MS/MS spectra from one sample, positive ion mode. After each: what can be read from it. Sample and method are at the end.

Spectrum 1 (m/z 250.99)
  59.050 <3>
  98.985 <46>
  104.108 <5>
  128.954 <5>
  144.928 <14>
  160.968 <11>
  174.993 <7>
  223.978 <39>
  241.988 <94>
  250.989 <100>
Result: Reads as inorganic or metal-containing ion. (p = 0.80). It comes off at 17.4 min.

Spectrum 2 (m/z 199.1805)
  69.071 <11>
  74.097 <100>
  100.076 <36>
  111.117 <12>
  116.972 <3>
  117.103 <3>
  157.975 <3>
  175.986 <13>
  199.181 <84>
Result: Small ions: 111.117 C8H15+, 100.076 C5H10NO+, 74.097 C4H12N+. It comes off at 17.6 min.

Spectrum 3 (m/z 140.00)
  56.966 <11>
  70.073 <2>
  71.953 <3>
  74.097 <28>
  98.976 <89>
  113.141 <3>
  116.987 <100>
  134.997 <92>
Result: Reads as inorganic or metal-containing ion. (p = 0.80). It comes off at 17.3 min.

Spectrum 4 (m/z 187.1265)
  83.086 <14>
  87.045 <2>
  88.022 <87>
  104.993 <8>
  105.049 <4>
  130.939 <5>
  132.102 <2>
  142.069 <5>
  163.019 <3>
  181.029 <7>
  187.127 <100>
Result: Small ions: 83.086 C6H11+. It comes off at 17.6 min.

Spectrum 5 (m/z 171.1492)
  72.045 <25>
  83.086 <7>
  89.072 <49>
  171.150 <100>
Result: Small ions: 89.072 C3H9N2O+, 83.086 C6H11+. It comes off at 17.7 min.

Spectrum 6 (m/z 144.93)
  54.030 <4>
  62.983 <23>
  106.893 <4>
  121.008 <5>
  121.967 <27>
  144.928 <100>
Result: Reads as inorganic or metal-containing ion. A better scan would help confirm this. (p = 0.78). It comes off at 17.3 min.

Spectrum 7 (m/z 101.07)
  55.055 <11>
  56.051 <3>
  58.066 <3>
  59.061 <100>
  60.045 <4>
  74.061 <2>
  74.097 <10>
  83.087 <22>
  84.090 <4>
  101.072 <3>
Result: No confident match or formula. It comes off at 17.5 min.

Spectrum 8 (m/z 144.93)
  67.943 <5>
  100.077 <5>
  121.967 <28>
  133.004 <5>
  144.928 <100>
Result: Reads as inorganic or metal-containing ion. (p = 0.65). It comes off at 17.7 min.

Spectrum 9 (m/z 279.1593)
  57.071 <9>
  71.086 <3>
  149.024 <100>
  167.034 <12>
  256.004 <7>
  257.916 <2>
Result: Not annotated. It comes off at 17.6 min.

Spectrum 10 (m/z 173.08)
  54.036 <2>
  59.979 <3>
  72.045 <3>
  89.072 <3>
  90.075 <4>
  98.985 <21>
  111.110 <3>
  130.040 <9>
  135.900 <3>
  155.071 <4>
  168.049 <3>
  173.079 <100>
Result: Small ions: 155.071 C8H11O3+. It comes off at 17.3 min.

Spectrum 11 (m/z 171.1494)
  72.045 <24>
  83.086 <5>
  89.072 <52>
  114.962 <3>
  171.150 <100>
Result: Small ions: 89.072 C3H9N2O+, 83.086 C6H11+. It comes off at 17.3 min.

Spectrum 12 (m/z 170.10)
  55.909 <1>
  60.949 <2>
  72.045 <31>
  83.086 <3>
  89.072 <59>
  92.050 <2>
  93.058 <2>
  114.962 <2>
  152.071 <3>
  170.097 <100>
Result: Small ions: 83.086 C6H11+. It comes off at 17.5 min.

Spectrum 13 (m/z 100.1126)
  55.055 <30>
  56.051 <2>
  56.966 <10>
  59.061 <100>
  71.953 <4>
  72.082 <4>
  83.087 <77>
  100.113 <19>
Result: Small ions: 83.087 C6H11+. It comes off at 17.3 min.

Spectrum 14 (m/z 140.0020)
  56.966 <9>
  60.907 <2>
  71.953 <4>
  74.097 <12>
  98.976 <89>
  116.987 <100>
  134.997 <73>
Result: Reads as inorganic or metal-containing ion. (p = 0.80). It comes off at 17.5 min.

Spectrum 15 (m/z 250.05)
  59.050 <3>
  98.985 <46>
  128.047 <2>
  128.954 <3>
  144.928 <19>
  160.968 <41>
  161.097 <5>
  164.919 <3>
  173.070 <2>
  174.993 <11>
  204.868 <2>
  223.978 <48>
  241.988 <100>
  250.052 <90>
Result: Reads as inorganic or metal-containing ion. (p = 0.80). It comes off at 17.4 min.

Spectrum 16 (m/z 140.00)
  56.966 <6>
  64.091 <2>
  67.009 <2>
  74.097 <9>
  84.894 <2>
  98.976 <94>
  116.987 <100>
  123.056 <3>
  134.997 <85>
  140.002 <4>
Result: Reads as inorganic or metal-containing ion. (p = 0.80). It comes off at 17.7 min.

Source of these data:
Organism: Rhodospirillales_bacterium
MS platform: Q Exactive
Preparation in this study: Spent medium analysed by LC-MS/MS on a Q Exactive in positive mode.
Treatment: bacterial isolate incubation in plant exudates
Material: spent medium
Method: Q Exactive, positive mode, LC-MS/MS
Strain: URHD0017
Title: Avena isolates exudates uptake
Repository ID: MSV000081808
